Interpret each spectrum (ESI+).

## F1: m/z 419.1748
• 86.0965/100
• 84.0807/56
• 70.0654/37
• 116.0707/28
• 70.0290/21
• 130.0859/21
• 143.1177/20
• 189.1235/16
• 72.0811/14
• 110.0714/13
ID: Candidate ion formulas, none certain: C20H27N4O4S+ (100% of fragment height). Small ions: 116.0707 C5H10NO2+, 86.0965 C5H12N+, 84.0807 C5H10N+, 72.0811 C4H10N+, 70.0654 C4H8N+, 70.0290 C3H4NO+. Elutes at 0.9 min.

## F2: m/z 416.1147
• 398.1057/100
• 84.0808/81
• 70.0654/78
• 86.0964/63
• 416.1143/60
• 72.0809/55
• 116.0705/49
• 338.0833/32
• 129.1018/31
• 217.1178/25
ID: Likely formula C15H23NO11 ([M+Na]+, ion C15H23NNaO11+). This ion alone may not settle the call. Confidence 0.86. Elutes at 0.9 min.
Peak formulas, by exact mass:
- 70.0654: C4H8N+
- 72.0809: C4H10N+
- 84.0808: C5H10N+
- 86.0964: C5H12N+
- 116.0705: C5H10NO2+
- 338.0833: C13H17NNaO8+
- 398.1057: C15H21NNaO10+
- 416.1143: precursor

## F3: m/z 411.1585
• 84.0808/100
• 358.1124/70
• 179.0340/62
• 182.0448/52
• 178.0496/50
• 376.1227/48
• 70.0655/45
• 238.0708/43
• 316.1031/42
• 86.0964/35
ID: [M+NH4]+ of C15H23NO11; a weak lead is CC(=O)NC1C(O)CC(O)(C(=O)O)OC1C(OC(C)=O)C(O)COC(C)=O or something close to it. Confidence 0.51. Elutes at 0.9 min.
Peak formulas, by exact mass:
- 70.0655: C4H8N+
- 84.0808: C5H10N+
- 86.0964: C5H12N+
- 178.0496: C9H8NO3+
- 179.0340: C9H7O4+
- 182.0448: C8H8NO4+
- 316.1031: C13H18NO8+
- 358.1124: C15H20NO9+
- 376.1227: C15H22NO10+
Ranked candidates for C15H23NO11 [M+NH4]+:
- CC(=O)NC1C(O)CC(O)(C(=O)O)OC1C(OC(C)=O)C(O)COC(C)=O 0.19
- CC(=O)NC1C(O)CC(O)(C(=O)O)OC1C(O)C(COC(C)=O)OC(C)=O 0.07
- CC(=O)NC(C(O)CC(=O)C(=O)O)C(O)C(OC(C)=O)C(O)COC(C)=O 0.06
- not listed 0.68

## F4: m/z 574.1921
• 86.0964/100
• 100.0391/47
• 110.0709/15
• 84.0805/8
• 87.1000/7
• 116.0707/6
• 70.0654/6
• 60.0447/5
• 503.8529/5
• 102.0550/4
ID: Small ions: 116.0707 C5H10NO2+, 100.0391 C4H6NO2+, 86.0964 C5H12N+, 84.0805 C5H10N+, 70.0654 C4H8N+. Elutes at 1.0 min.

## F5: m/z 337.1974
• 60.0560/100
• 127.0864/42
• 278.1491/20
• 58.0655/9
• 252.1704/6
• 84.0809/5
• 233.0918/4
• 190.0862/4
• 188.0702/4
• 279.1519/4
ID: Small ions: 84.0809 C5H10N+, 58.0655 C3H8N+. Elutes at 1.1 min.

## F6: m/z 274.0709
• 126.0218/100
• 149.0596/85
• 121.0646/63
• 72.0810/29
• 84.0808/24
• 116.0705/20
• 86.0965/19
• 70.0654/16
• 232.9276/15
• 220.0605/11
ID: Small ions: 116.0705 C5H10NO2+, 72.0810 C4H10N+, 70.0654 C4H8N+. Elutes at 1.1 min.

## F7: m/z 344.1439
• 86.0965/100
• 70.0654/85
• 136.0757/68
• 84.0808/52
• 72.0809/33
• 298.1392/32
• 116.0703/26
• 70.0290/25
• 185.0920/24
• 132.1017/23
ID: Candidate ion formulas, none certain: C14H22N3O7+ (96% of fragment height). The first would be C14H21N3O7 as [M+H]+. If C14H22N3O7+: fragments: 298.1392 C13H20N3O5+, 185.0920 C8H13N2O3+, 136.0757 C8H10NO+, 132.1017 C6H14NO2+, 116.0703 C5H10NO2+, 86.0965 C5H12N+, 84.0808 C5H10N+, 72.0809 C4H10N+, 70.0654 C4H8N+, 70.0290 C3H4NO+. Neutral losses: CH2O2 to 298.1392. Elutes at 1.1 min.

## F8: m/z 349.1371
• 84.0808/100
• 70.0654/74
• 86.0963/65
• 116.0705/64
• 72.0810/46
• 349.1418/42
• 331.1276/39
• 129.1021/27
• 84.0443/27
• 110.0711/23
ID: Best ion formula, uncertain: C15H22N2NaO6+. This ion alone may not settle the call. Confidence 0.69. Elutes at 1.3 min.
Peak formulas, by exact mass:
- 70.0654: C4H8N+
- 72.0810: C4H10N+
- 84.0443: C4H6NO+
- 84.0808: C5H10N+
- 86.0963: C5H12N+
- 116.0705: C5H10NO2+
- 129.1021: C6H13N2O+
- 331.1276: C15H20N2NaO5+

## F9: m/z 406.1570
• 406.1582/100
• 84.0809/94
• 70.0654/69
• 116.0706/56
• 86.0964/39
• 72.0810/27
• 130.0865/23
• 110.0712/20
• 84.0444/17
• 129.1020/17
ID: Best ion formula, uncertain: C17H25N3NaO7+. This ion alone may not settle the call. Confidence 0.66. Elutes at 1.5 min.
Peak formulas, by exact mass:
- 70.0654: C4H8N+
- 72.0810: C4H10N+
- 84.0444: C4H6NO+
- 84.0809: C5H10N+
- 86.0964: C5H12N+
- 110.0712: C5H8N3+
- 116.0706: C5H10NO2+
- 129.1020: C6H13N2O+
- 130.0865: C6H12NO2+
- 406.1582: precursor

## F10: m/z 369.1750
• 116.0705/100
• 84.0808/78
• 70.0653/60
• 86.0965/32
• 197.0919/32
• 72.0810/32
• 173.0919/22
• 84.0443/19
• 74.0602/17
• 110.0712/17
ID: Likely formula C16H24N4O6 ([M+H]+, ion C16H25N4O6+). Confidence 0.80. Elutes at 1.5 min.
Peak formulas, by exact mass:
- 70.0653: C4H8N+
- 72.0810: C4H10N+
- 74.0602: C3H8NO+
- 84.0443: C4H6NO+
- 84.0808: C5H10N+
- 86.0965: C5H12N+
- 110.0712: C5H8N3+
- 116.0705: C5H10NO2+
- 173.0919: C7H13N2O3+
- 197.0919: C9H13N2O3+

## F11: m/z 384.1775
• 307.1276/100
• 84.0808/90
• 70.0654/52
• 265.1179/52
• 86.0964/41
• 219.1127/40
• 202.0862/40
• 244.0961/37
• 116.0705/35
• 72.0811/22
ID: Best ion formula, uncertain: C17H26N3O7+. Confidence 0.79. Elutes at 1.5 min.
Peak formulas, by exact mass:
- 70.0654: C4H8N+
- 72.0811: C4H10N+
- 84.0808: C5H10N+
- 86.0964: C5H12N+
- 116.0705: C5H10NO2+
- 202.0862: C12H12NO2+
- 219.1127: C12H15N2O2+
- 244.0961: C14H14NO3+
- 265.1179: C13H17N2O4+
- 307.1276: C15H19N2O5+

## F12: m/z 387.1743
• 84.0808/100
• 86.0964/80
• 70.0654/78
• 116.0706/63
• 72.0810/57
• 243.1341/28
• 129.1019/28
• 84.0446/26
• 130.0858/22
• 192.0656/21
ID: Candidate ion formulas, none certain: C17H27N2O8+ (96% of fragment height). Small ions: 116.0706 C5H10NO2+, 86.0964 C5H12N+, 84.0808 C5H10N+, 84.0446 C4H6NO+, 72.0810 C4H10N+, 70.0654 C4H8N+. Elutes at 1.5 min.

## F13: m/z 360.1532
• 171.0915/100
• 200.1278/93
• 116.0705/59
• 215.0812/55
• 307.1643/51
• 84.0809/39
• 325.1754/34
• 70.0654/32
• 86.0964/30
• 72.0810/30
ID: Likely formula C18H21N3O5 ([M+H]+, ion C18H22N3O5+). Confidence 0.87. Elutes at 1.6 min.
Peak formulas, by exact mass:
- 70.0654: C4H8N+
- 72.0810: C4H10N+
- 84.0809: C5H10N+
- 86.0964: C5H12N+
- 116.0705: C5H10NO2+
- 171.0915: C11H11N2+
- 200.1278: C10H18NO3+
- 215.0812: C12H11N2O2+
Ranked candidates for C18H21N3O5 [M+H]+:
- CC(C)C(NC(=O)C1Cc2c([nH]c3ccccc23)C(C(=O)O)N1)C(=O)O (in silico) 0.10
- not listed 0.90

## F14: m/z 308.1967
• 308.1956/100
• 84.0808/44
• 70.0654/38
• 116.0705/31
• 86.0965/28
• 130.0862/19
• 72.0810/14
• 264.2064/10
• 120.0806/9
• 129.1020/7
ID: Best ion formula, uncertain: C16H26N3O3+. This ion alone may not settle the call. Confidence 0.58. Elutes at 1.6 min.
Peak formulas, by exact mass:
- 70.0654: C4H8N+
- 72.0810: C4H10N+
- 84.0808: C5H10N+
- 86.0965: C5H12N+
- 116.0705: C5H10NO2+
- 120.0806: C8H10N+
- 129.1020: C6H13N2O+
- 130.0862: C6H12NO2+
- 264.2064: C15H26N3O+
- 308.1956: precursor

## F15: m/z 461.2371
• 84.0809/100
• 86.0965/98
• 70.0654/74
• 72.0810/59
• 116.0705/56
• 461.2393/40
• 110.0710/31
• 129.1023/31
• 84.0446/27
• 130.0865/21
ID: Best ion formula, uncertain: C21H34N4NaO6+. This ion alone may not settle the call. Confidence 0.85. Elutes at 1.6 min.
Peak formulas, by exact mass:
- 70.0654: C4H8N+
- 72.0810: C4H10N+
- 84.0446: C4H6NO+
- 84.0809: C5H10N+
- 86.0965: C5H12N+
- 110.0710: C5H8N3+
- 116.0705: C5H10NO2+
- 129.1023: C6H13N2O+
- 130.0865: C6H12NO2+
- 461.2393: precursor

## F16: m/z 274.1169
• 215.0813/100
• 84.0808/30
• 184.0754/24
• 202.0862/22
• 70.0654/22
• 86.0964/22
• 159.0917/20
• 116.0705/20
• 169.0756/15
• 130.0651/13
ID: Likely formula C14H15N3O3 ([M+H]+, ion C14H16N3O3+). Confidence 0.74. Elutes at 1.7 min.
Peak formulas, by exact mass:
- 70.0654: C4H8N+
- 84.0808: C5H10N+
- 116.0705: C5H10NO2+
- 130.0651: C9H8N+
- 159.0917: C10H11N2+
- 169.0756: C11H9N2+
- 184.0754: C12H10NO+
- 202.0862: C12H12NO2+
- 215.0813: C12H11N2O2+
Ranked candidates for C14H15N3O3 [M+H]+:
- NC(=O)CC1NC(C(=O)O)Cc2c1[nH]c1ccccc21 (in silico) 0.12
- not listed 0.88

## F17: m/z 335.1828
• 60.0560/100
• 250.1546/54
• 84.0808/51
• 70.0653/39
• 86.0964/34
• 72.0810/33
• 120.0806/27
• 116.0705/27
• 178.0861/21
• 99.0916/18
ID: Candidate ion formulas, none certain: C15H23N6O3+ (97% of fragment height). Small ions: 120.0806 C8H10N+, 116.0705 C5H10NO2+, 99.0916 C5H11N2+, 86.0964 C5H12N+, 84.0808 C5H10N+, 72.0810 C4H10N+, 70.0653 C4H8N+. Elutes at 1.7 min.

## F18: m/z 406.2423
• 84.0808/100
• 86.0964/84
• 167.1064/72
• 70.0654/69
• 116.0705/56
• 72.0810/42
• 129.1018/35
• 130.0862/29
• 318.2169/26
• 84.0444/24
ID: Small ions: 116.0705 C5H10NO2+, 86.0964 C5H12N+, 84.0808 C5H10N+, 84.0444 C4H6NO+, 72.0810 C4H10N+, 70.0654 C4H8N+. Elutes at 1.8 min.

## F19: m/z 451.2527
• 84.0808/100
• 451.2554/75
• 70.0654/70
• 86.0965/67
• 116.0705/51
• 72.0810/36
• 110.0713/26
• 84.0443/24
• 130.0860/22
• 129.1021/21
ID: Small ions: 116.0705 C5H10NO2+, 86.0965 C5H12N+, 84.0808 C5H10N+, 84.0443 C4H6NO+, 72.0810 C4H10N+, 70.0654 C4H8N+. Elutes at 1.8 min.

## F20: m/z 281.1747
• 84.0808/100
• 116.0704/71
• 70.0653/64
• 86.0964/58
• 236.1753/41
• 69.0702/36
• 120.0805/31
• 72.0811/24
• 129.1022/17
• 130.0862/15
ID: Small ions: 120.0805 C8H10N+, 116.0704 C5H10NO2+, 86.0964 C5H12N+, 84.0808 C5H10N+, 72.0811 C4H10N+, 70.0653 C4H8N+, 69.0702 C5H9+. Elutes at 1.8 min.

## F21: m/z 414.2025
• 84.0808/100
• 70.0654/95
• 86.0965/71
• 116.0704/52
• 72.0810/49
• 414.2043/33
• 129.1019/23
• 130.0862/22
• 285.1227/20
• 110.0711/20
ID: Best ion formula, uncertain: C22H28N3O5+. This ion alone may not settle the call. Confidence 0.83. Elutes at 1.8 min.
Peak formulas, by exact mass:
- 70.0654: C4H8N+
- 72.0810: C4H10N+
- 84.0808: C5H10N+
- 86.0965: C5H12N+
- 110.0711: C5H8N3+
- 116.0704: C5H10NO2+
- 129.1019: C6H13N2O+
- 130.0862: C6H12NO2+
- 285.1227: C16H17N2O3+
- 414.2043: precursor

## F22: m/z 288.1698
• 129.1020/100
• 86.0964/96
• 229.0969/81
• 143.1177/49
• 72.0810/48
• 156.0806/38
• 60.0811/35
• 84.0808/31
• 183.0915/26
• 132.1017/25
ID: Candidate ion formulas, none certain: C16H22N3O2+ (90% of fragment height). Neutral losses: C3H9N to 229.0969. Small ions: 156.0806 C11H10N+, 86.0964 C5H12N+, 84.0808 C5H10N+, 72.0810 C4H10N+, 60.0811 C3H10N+. Elutes at 1.8 min.

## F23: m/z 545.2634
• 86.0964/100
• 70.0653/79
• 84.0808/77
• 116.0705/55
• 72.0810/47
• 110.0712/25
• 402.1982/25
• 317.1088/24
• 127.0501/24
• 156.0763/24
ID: Small ions: 116.0705 C5H10NO2+, 86.0964 C5H12N+, 84.0808 C5H10N+, 72.0810 C4H10N+, 70.0653 C4H8N+. Elutes at 1.8 min.

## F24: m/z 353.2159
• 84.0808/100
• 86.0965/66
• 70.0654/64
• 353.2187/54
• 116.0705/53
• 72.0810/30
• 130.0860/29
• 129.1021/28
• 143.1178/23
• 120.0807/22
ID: Best ion formula, uncertain: C17H29N4O4+. Confidence 0.77. Elutes at 1.8 min.
Peak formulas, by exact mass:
- 70.0654: C4H8N+
- 72.0810: C4H10N+
- 84.0808: C5H10N+
- 86.0965: C5H12N+
- 116.0705: C5H10NO2+
- 120.0807: C8H10N+
- 129.1021: C6H13N2O+
- 130.0860: C6H12NO2+
- 143.1178: C7H15N2O+
- 353.2187: precursor

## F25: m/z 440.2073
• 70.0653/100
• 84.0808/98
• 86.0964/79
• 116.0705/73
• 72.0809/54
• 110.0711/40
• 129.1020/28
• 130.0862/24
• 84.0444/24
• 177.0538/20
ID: Small ions: 116.0705 C5H10NO2+, 86.0964 C5H12N+, 84.0808 C5H10N+, 84.0444 C4H6NO+, 72.0809 C4H10N+, 70.0653 C4H8N+. Elutes at 1.9 min.

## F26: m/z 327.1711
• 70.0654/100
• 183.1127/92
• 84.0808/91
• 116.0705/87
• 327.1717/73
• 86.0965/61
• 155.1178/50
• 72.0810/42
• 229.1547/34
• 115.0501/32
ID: Candidate ion formulas, none certain: C19H23N2O3+ (88% of fragment height). Small ions: 116.0705 C5H10NO2+, 86.0965 C5H12N+, 84.0808 C5H10N+, 72.0810 C4H10N+, 70.0654 C4H8N+. Elutes at 1.9 min.

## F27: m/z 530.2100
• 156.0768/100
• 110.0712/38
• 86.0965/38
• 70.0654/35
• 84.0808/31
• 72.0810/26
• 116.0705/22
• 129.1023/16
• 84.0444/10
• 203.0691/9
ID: Small ions: 116.0705 C5H10NO2+, 86.0965 C5H12N+, 84.0808 C5H10N+, 84.0444 C4H6NO+, 72.0810 C4H10N+, 70.0654 C4H8N+. Elutes at 2.0 min.

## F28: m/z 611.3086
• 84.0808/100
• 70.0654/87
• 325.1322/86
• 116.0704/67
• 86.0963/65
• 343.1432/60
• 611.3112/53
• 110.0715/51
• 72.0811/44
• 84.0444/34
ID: Small ions: 116.0704 C5H10NO2+, 86.0963 C5H12N+, 84.0808 C5H10N+, 84.0444 C4H6NO+, 72.0811 C4H10N+, 70.0654 C4H8N+. Elutes at 2.0 min.

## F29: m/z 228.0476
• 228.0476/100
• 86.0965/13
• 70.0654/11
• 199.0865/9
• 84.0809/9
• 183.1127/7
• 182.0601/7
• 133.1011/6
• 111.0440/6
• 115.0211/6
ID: Small ions: 70.0654 C4H8N+. Elutes at 2.1 min.

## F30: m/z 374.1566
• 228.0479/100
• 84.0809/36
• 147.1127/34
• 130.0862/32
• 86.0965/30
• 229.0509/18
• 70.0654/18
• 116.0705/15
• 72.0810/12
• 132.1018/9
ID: Small ions: 116.0705 C5H10NO2+, 86.0965 C5H12N+, 84.0809 C5H10N+, 72.0810 C4H10N+, 70.0654 C4H8N+. Elutes at 2.1 min.

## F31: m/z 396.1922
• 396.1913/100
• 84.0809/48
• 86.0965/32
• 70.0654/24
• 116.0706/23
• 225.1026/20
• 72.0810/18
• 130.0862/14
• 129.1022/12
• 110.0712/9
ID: Candidate ion formulas, none certain: C22H26N3O4+ (97% of fragment height). Small ions: 116.0706 C5H10NO2+, 86.0965 C5H12N+, 84.0809 C5H10N+, 72.0810 C4H10N+, 70.0654 C4H8N+. Elutes at 2.1 min.

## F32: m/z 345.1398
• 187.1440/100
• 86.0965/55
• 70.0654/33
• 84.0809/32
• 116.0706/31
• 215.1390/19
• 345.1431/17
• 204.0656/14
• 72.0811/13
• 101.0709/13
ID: Best ion formula, uncertain: C16H22N2NaO5+. This ion alone may not settle the call. Confidence 0.64. Elutes at 2.1 min.
Peak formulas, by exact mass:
- 70.0654: C4H8N+
- 72.0811: C4H10N+
- 84.0809: C5H10N+
- 86.0965: C5H12N+
- 101.0709: C4H9N2O+
- 116.0706: C5H10NO2+
- 187.1440: C9H19N2O2+
- 204.0656: C11H10NO3+
- 345.1431: precursor

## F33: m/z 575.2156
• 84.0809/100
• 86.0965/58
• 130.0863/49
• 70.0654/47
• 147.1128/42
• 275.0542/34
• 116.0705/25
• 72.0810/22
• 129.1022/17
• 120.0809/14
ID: Small ions: 120.0809 C8H10N+, 116.0705 C5H10NO2+, 86.0965 C5H12N+, 84.0809 C5H10N+, 72.0810 C4H10N+, 70.0654 C4H8N+. Elutes at 2.2 min.

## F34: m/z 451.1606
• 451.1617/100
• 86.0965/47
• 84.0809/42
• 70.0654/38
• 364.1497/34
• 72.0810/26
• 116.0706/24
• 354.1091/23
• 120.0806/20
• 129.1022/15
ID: Candidate ion formulas, none certain: C23H23N4O6+ (93% of fragment height). The first would be C23H22N4O6 as [M+H]+. If C23H23N4O6+: assigned ions: 354.1091 C18H16N3O5+, 129.1022 C6H13N2O+, 120.0806 C8H10N+, 116.0706 C5H10NO2+, 86.0965 C5H12N+, 84.0809 C5H10N+, 72.0810 C4H10N+, 70.0654 C4H8N+. Elutes at 2.2 min.

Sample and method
Organism or sample type: Mus musculus
Instrument: Q Exactive
Preparation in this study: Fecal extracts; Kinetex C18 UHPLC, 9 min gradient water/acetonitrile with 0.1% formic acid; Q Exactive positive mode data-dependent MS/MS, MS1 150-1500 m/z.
Method: C18 UHPLC, Q Exactive, positive mode
Strain: C57BL/6N
Material: feces
Project: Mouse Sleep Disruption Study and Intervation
